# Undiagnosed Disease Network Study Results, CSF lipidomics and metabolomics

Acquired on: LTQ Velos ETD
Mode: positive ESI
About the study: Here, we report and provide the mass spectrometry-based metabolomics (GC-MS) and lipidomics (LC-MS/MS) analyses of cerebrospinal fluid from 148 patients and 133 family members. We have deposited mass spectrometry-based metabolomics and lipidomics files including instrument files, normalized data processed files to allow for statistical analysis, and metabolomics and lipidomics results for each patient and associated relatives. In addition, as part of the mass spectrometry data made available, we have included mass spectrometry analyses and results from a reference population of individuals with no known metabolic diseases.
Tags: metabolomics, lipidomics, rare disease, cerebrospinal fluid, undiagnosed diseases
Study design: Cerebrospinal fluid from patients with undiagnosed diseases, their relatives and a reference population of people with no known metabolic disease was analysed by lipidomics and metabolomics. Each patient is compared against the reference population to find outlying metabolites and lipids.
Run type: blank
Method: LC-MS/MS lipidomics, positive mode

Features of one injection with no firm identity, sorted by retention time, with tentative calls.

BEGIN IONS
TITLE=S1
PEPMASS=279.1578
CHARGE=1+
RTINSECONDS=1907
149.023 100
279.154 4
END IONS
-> Tentative composition C16H23O4+. Likely class: Benzene and substituted derivatives. Estimated probability 0.67.
Peak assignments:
149.023 C8H5O3+
Candidates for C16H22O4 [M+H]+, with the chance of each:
0.30 Dibutyl phthalate, CCCCOC(=O)c1ccccc1C(=O)OCCCC
0.70 other

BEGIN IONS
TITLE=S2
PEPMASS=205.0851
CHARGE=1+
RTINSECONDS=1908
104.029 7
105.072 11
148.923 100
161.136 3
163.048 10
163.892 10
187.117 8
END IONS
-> Tentative composition C12H13O3+. A better scan would help confirm this. Much of the strong signal is not assigned to this ion.

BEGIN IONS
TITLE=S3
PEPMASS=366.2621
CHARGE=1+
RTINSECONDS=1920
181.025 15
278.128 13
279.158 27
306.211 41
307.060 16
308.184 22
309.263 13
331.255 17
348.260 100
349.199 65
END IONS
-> Tentative composition C21H36NO4+. A better scan would help confirm this. Much of the strong signal is not assigned to this ion.
